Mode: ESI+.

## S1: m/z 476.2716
84.0806|100 (C5H10N+), 129.1020|90 (C6H13N2O+), 187.1440|27 (C9H19N2O2+), 86.0962|21 (C5H12N+), 70.0650|19 (C4H8N+), 476.2695|17 (precursor), 230.1497|16 (C10H20N3O3+), 215.1389|10 (C10H19N2O3+), 212.1390|9 (C10H18N3O2+), 84.0442|8 (C4H6NO+)
Call: Ion C20H38N5O8+, likely [M+H]+ of C20H37N5O8; structure open. Retention 1.9 min.

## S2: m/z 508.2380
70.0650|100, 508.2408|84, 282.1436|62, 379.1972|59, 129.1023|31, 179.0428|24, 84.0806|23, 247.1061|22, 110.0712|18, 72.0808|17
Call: By mass alone: 129.1023 C6H13N2O+, 110.0712 C5H8N3+, 84.0806 C5H10N+, 72.0808 C4H10N+, 70.0650 C4H8N+. Often a marker: 110.0712 (histidine immonium), 84.0806 (lysine or pipecolate immonium), 70.0650 (proline immonium); isomers are possible. No confident formula. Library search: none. Retention 1.9 min.

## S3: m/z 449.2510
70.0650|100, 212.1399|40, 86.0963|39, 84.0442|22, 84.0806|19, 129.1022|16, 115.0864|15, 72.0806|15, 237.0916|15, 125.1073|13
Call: By mass alone: 129.1022 C6H13N2O+, 125.1073 C7H13N2+, 115.0864 C5H11N2O+, 86.0963 C5H12N+, 84.0806 C5H10N+, 84.0442 C4H6NO+, 72.0806 C4H10N+, 70.0650 C4H8N+. Often a marker: 86.0963 (leucine or isoleucine immonium), 84.0806 (lysine or pipecolate immonium), 84.0442 (glutamate or glutamine fragment); isomers are possible. Formula candidates: C21H33N6O5+, score 0.16. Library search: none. Retention 1.9 min.

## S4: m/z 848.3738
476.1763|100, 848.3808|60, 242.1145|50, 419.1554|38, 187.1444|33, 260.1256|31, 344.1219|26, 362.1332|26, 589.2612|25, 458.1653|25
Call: No confident formula. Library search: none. Retention 1.9 min.

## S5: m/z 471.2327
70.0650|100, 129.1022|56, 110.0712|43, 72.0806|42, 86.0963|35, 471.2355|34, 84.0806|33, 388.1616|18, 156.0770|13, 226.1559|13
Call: By mass alone: 129.1022 C6H13N2O+, 110.0712 C5H8N3+, 86.0963 C5H12N+, 84.0806 C5H10N+, 72.0806 C4H10N+, 70.0650 C4H8N+. Often a marker: 110.0712 (histidine immonium), 86.0963 (leucine or isoleucine immonium), 84.0806 (lysine or pipecolate immonium); isomers are possible. No confident formula. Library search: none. Retention 1.9 min.

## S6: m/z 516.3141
70.0649|100 (C4H8N+), 303.1380|55, 302.1350|44 (C12H20N3O6+), 225.1711|30 (C11H21N4O+), 516.3135|25 (precursor), 169.1333|14 (C9H17N2O+), 155.0812|14 (C7H11N2O2+), 344.1817|12 (C15H26N3O6+), 71.0682|12, 72.0805|11 (C4H10N+)
Call: Ion formula probably C22H42N7O7+. Retention 1.9 min.

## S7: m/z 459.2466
70.0650|100 (C4H8N+), 110.0712|61 (C5H8N3+), 245.1141|45 (C10H17N2O5+), 129.1022|30 (C6H13N2O+), 312.1797|30 (C16H26NO5+), 86.0963|29 (C5H12N+), 72.0807|27 (C4H10N+), 459.2486|26 (precursor), 84.0806|23 (C5H10N+), 277.1418|21 (C14H19N3O3+•)
Call: Ion formula probably C20H35N4O8+. This ion alone may not settle the call. Retention 1.9 min.

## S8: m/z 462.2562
86.0962|100 (C5H12N+), 157.1333|79 (C8H17N2O+), 70.0650|56 (C4H8N+), 158.1366|49, 181.0970|38 (C9H13N2O2+), 189.0867|38 (C7H13N2O4+), 294.1812|30 (C15H24N3O3+), 245.0954|26, 161.0919|25 (C6H13N2O3+), 358.1789|25
Call: Ion C19H36N5O8+, likely [M+H]+ of C19H35N5O8; structure open. A better scan would help confirm this. Retention 1.9 min.
Chance of each structure for C19H35N5O8 [M+H]+: CC(C)CC(NC(=O)C(N)CO)C(=O)NC(CC(=O)O)C(=O)NC(CCCCN)C(=O)O (in silico), p=0.07; CCC(C)C(NC(=O)C(N)CO)C(=O)NC(CC(=O)O)C(=O)NC(CCCCN)C(=O)O (in silico), p=0.05; something else, p=0.88

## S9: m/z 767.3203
120.0807|100 (C8H10N+), 408.1810|45, 245.1138|44, 276.1345|39 (C14H18N3O3+), 258.1092|38, 127.0867|38 (C6H11N2O+), 570.2629|36, 492.2025|35, 165.1023|32 (C9H13N2O+), 147.0765|31 (C5H11N2O3+)
Call: Ion C32H47N8O14+, likely [M+H]+ of C32H46N8O14; structure open. Likely class: Polypeptides. A better scan would help confirm this. Retention 1.9 min.
Chance of each structure for C32H46N8O14 [M+H]+: NC(=O)CCC(NC(=O)C(CCC(=O)O)NC(=O)C(CCC(=O)O)NC(=O)C(CO)NC(=O)C(CCC(N)=O)NC(=O)C(N)Cc1ccccc1)C(=O)O, p=0.39; something else, p=0.61

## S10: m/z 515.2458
70.0650|100 (C4H8N+), 303.1380|71, 302.1349|57 (C12H20N3O6+), 245.1133|19, 155.0813|18 (C7H11N2O2+), 71.0684|15, 186.1237|14 (C8H16N3O2+), 72.0807|11 (C4H10N+), 225.1712|9 (C11H21N4O+), 156.0848|9
Call: Ion C21H35N6O9+, likely [M+H]+ of C21H34N6O9; structure open. A better scan would help confirm this. Retention 1.9 min.
Chance of each structure for C21H34N6O9 [M+H]+: CC(C)C(NC(=O)C(N)CC(N)=O)C(=O)N1CCCC1C(=O)NCC(=O)NC(CCC(=O)O)C(=O)O (in silico), p=0.17; something else, p=0.83

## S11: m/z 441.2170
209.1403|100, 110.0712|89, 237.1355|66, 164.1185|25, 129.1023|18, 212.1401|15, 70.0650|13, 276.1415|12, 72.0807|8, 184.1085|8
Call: By mass alone: 129.1023 C6H13N2O+, 110.0712 C5H8N3+, 72.0807 C4H10N+, 70.0650 C4H8N+. Often a marker: 110.0712 (histidine immonium); isomers are possible. Formula candidates: C20H33N4O5S+, score 0.18. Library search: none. Retention 2.0 min.

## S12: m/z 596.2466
110.0710|100 (C5H8N3+), 195.0876|95 (C8H11N4O2+), 340.1409|46 (C17H18N5O3+), 136.0755|37 (C8H10NO+), 257.0769|35, 358.1512|31, 183.0764|27 (C8H11N2O3+), 251.1500|19, 187.1076|19 (C8H15N2O3+), 127.0864|19 (C6H11N2O+)
Call: Ion C28H34N7O8+, likely [M+H]+ of C28H33N7O8; structure open. Retention 2.0 min.
Chance of each structure for C28H33N7O8 [M+H]+: NCC(=O)NC(Cc1cnc[nH]1)C(=O)NC(Cc1ccc(O)cc1)C(=O)NC(Cc1ccc(O)cc1)C(=O)NCC(=O)O (in silico), p=0.06; NC(Cc1ccc(O)cc1)C(=O)NC(Cc1cnc[nH]1)C(=O)NCC(=O)NCC(=O)NC(Cc1ccc(O)cc1)C(=O)O (in silico), p=0.04; something else, p=0.90

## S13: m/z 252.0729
110.0711|100 (C5H8N3+), 136.0616|65 (C5H6N5+), 111.0745|59, 162.0774|56 (C7H8N5+), 70.0649|34, 86.0962|34, 84.0805|18, 192.0519|16 (C7H6N5O2+), 179.1370|15, 87.0995|13
Call: Ion C9H10N5O4+, likely [M+H]+ of C9H9N5O4; structure open. Retention 2.0 min.
Chance of each structure for C9H9N5O4 [M+H]+: 2-(9H-purin-6-ylamino)butanedioic acid, O=C(O)CC(Nc1ncnc2[nH]cnc12)C(=O)O, p=0.38; 2-(6-aminopurin-9-yl)butanedioic acid, Nc1ncnc2c1ncn2C(CC(=O)O)C(=O)O, p=0.17; something else, p=0.45

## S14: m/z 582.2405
136.0757|100 (C8H10NO+), 306.0945|65, 249.1603|61, 86.0963|61 (C5H12N+), 173.0560|32 (C6H9N2O4+), 129.1022|29 (C6H13N2O+), 288.0837|23, 145.0608|22 (C5H9N2O3+), 469.1584|19, 134.0447|19 (C4H8NO4+)
Call: Ion formula probably C23H37N5NaO11+. This ion alone may not settle the call. Retention 2.0 min.

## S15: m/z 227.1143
110.0712|100 (C5H8N3+), 86.0963|73 (C5H12N+), 70.0650|68 (C4H8N+), 84.0442|43 (C4H6NO+), 86.0599|42 (C4H8NO+), 72.0806|40 (C4H10N+), 68.0493|24 (C4H6N+), 55.0541|18 (C4H7+), 114.0549|14 (C5H8NO2+), 60.0443|10 (C2H6NO+)
Call: Ion C9H15N4O3+, likely [M+H]+ of C9H14N4O3; structure open. A better scan would help confirm this. Retention 2.0 min.

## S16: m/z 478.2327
86.0961|100 (C5H12N+), 70.0649|87 (C4H8N+), 84.0441|56 (C4H6NO+), 72.0805|37 (C4H10N+), 223.0747|34 (C15H11O2+), 215.1392|33 (C10H19N2O3+), 101.0707|30 (C4H9N2O+), 245.1137|24 (C10H17N2O5+), 159.0763|18 (C6H11N2O3+), 110.0710|17 (C5H8N3+)
Call: Ion formula probably C22H32N5O7+. This ion alone may not settle the call. Retention 2.0 min.

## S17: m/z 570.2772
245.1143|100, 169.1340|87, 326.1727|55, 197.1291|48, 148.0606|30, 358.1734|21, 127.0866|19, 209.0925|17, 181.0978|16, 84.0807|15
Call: By mass alone: 169.1340 C9H17N2O+, 127.0866 C6H11N2O+, 84.0807 C5H10N+. Formula candidates: C25H40N5O10+, score 0.08. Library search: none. Retention 2.1 min.

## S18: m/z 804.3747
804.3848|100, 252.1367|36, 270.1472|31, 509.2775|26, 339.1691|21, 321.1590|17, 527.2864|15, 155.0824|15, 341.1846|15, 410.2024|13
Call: No confident formula. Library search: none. Retention 2.1 min.

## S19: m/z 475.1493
140.0828|100, 138.0672|49 (C8H10O2+•), 126.0670|28 (C5H8N3O+), 139.0749|27 (C8H11O2+), 70.0655|24 (C4H8N+), 86.0969|12 (C5H12N+), 129.1030|8 (C6H13N2O+), 84.0813|6 (C5H10N+), 299.1211|6 (C17H19N2OS+), 110.0719|6 (C5H8N3+)
Call: Ion formula probably C18H27N4O9S+. Likely class: Carboxylic acids and derivatives. A better scan would help confirm this. Retention 2.1 min.

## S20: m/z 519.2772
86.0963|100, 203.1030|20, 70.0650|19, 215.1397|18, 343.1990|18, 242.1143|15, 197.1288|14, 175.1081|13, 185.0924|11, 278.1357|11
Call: By mass alone: 86.0963 C5H12N+, 70.0650 C4H8N+. Often a marker: 86.0963 (leucine or isoleucine immonium), 70.0650 (proline immonium); isomers are possible. No confident formula. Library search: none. Retention 2.1 min.

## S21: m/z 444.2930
175.1189|100 (C6H15N4O2+), 86.0962|92 (C5H12N+), 444.2931|92 (precursor), 70.0650|92 (C4H8N+), 158.0924|51 (C6H12N3O2+), 72.0806|36 (C4H10N+), 143.1178|32 (C7H15N2O+), 231.1170|23, 328.1982|22 (C14H26N5O4+), 232.1185|22
Call: Ion formula probably C19H38N7O5+. Retention 2.1 min.

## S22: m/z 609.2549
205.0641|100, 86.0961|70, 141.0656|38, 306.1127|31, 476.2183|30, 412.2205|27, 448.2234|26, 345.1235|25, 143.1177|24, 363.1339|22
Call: By mass alone: 143.1177 C7H15N2O+, 141.0656 C6H9N2O2+, 86.0961 C5H12N+. Often a marker: 86.0961 (leucine or isoleucine immonium); isomers are possible. No confident formula. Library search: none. Retention 2.1 min.

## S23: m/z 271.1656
181.0972|100 (C9H13N2O2+), 271.1655|24 (precursor), 70.0650|23 (C4H8N+), 239.1392|17 (C12H19N2O3+), 84.0807|6 (C5H10N+), 153.1021|5 (C8H13N2O+), 98.0963|5 (C6H12N+), 95.0603|5 (C5H7N2+), 199.1078|5 (C9H15N2O3+), 86.0963|4 (C5H12N+)
Call: Ion C13H23N2O4+, likely [M+H]+ of C13H22N2O4; structure open. Retention 2.2 min.
Chance of each structure for C13H22N2O4 [M+H]+: COCCCOCCN1CC(=O)NC(C2CC2)C1=O, p=0.07; COCC(CN1CCC(=O)N2CCCC2C1=O)OC, p=0.03; something else, p=0.90

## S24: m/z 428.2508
70.0649|100 (C4H8N+), 169.0973|52 (C8H13N2O2+), 141.1021|49 (C7H13N2O+), 84.0805|48 (C5H10N+), 129.1021|46 (C6H13N2O+), 86.0962|32 (C5H12N+), 147.0764|30 (C5H11N2O3+), 260.1612|17 (C11H22N3O4+), 86.0598|15 (C4H8NO+), 130.0497|14 (C5H8NO3+)
Call: Ion C19H34N5O6+, likely [M+H]+ of C19H33N5O6; structure open. Retention 2.2 min.

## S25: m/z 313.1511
70.0649|100 (C4H8N+), 138.0661|70 (C6H8N3O+), 127.0865|22 (C6H11N2O+), 183.0878|19 (C7H11N4O2+), 84.0805|16 (C5H10N+), 86.0962|12 (C5H12N+), 139.0739|10, 110.0711|8 (C5H8N3+), 130.0861|8 (C6H12NO2+), 129.1020|8 (C6H13N2O+)
Call: Ion formula probably C13H21N4O5+. This spectrum alone may not be enough to confirm it. Retention 2.2 min.

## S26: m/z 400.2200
70.0650|100 (C4H8N+), 86.0963|56 (C5H12N+), 183.1492|20 (C10H19N2O+), 212.1030|14 (C9H14N3O3+), 195.0763|14 (C9H11N2O3+), 308.1607|13 (C15H22N3O4+), 184.1081|13 (C8H14N3O2+), 125.0708|12 (C6H9N2O+), 72.0807|12 (C4H10N+), 325.1871|10 (C15H25N4O4+)
Call: Ion C17H30N5O6+, likely [M+H]+ of C17H29N5O6; structure open. Likely class: Polypeptides. A better scan would help confirm this. Retention 2.2 min.

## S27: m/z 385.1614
255.1338|100 (C12H19N2O4+), 385.1608|87 (precursor), 125.1071|82 (C7H13N2+), 85.0282|35 (C4H5O2+), 70.0650|30 (C4H8N+), 86.0962|12 (C5H12N+), 237.1235|10 (C12H17N2O3+), 84.0806|7 (C5H10N+), 110.0711|6, 175.1189|5
Call: Ion C17H25N2O8+, likely [M+H]+ of C17H24N2O8; structure open. Retention 2.2 min.
Chance of each structure for C17H24N2O8 [M+H]+: COC(=O)C=CC(=O)OCC(CN1CCNCC1)OC(=O)C=CC(=O)OC, p=0.30; COC(=O)C=CC(=O)OCC(CN1CCCNC1)OC(=O)C=CC(=O)OC, p=0.29; something else, p=0.41

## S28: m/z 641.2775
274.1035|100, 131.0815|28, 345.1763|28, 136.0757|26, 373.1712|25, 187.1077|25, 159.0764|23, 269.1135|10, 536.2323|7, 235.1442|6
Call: By mass alone: 159.0764 C6H11N2O3+, 136.0757 C8H10NO+, 131.0815 C5H11N2O2+. Often a marker: 136.0757 (tyrosine immonium); isomers are possible. No confident formula. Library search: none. Retention 2.3 min.

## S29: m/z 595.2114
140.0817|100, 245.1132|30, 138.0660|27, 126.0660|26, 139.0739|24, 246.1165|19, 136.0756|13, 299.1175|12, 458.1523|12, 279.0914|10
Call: By mass alone: 140.0817 C6H10N3O+, 138.0660 C6H8N3O+, 136.0756 C8H10NO+, 126.0660 C5H8N3O+. No confident formula. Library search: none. Retention 2.3 min.

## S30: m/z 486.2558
70.0648|100 (C4H8N+), 129.1019|56 (C6H13N2O+), 245.1133|51 (C10H17N2O5+), 84.0804|38 (C5H10N+), 86.0961|37 (C5H12N+), 183.1490|33 (C10H19N2O+), 486.2610|21 (precursor), 226.1186|20 (C10H16N3O3+), 147.1125|19 (C6H15N2O2+), 130.0859|18 (C6H12NO2+)
Call: Ion formula probably C21H36N5O8+. Likely class: Polypeptides. A better scan would help confirm this. Retention 2.3 min.
Chance of each structure for C21H35N5O8 [M+H]+: CC(C)CC(NC(=O)C(CC(=O)O)NC(=O)C1CCC(=O)N1)C(=O)NC(CCCCN)C(=O)O (in silico), p=0.10; CCC(C)C(NC(=O)C(CC(=O)O)NC(=O)C1CCC(=O)N1)C(=O)NC(CCCCN)C(=O)O (in silico), p=0.03; something else, p=0.87

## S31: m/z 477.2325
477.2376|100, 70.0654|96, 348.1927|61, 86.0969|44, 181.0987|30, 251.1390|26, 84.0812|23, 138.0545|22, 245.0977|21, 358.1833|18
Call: By mass alone: 86.0969 C5H12N+, 84.0812 C5H10N+, 70.0654 C4H8N+. Often a marker: 86.0969 (leucine or isoleucine immonium), 84.0812 (lysine or pipecolate immonium), 70.0654 (proline immonium); isomers are possible. No confident formula. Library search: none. Retention 2.3 min.

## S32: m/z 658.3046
274.1401|100, 169.0968|37 (C8H13N2O2+), 141.1018|34 (C7H13N2O+), 268.0931|21, 367.1610|14, 245.1137|14, 431.1855|13, 110.0708|13 (C5H8N3+), 446.1881|13 (C17H28N5O9+), 86.0596|13 (C4H8NO+)
Call: Ion formula probably C27H44N7O12+. A better scan would help confirm this. Retention 2.3 min.

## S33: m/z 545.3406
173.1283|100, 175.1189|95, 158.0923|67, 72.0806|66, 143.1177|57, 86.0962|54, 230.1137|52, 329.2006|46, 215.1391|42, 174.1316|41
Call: By mass alone: 173.1283 C8H17N2O2+, 158.0923 C6H12N3O2+, 143.1177 C7H15N2O+, 86.0962 C5H12N+, 72.0806 C4H10N+. Often a marker: 86.0962 (leucine or isoleucine immonium); isomers are possible. No confident formula. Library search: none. Retention 2.3 min.

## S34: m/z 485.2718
226.1190|100 (C10H16N3O3+), 127.0866|80 (C6H11N2O+), 155.0815|77 (C7H11N2O2+), 70.0651|65 (C4H8N+), 311.2082|52 (C15H27N4O3+), 147.0765|42 (C5H11N2O3+), 260.1608|38 (C11H22N3O4+), 339.2029|31 (C16H27N4O4+), 86.0964|21 (C5H12N+), 130.0499|20 (C5H8NO3+)
Call: Ion C21H37N6O7+, likely [M+H]+ of C21H36N6O7; structure open. Retention 2.3 min.

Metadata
Sample origin: Burkholderia
Mass spectrometer: Orbitrap ID-X
Medium: M20
Extract: XAD resin
Method: Orbitrap ID-X LC-MS/MS
Dataset: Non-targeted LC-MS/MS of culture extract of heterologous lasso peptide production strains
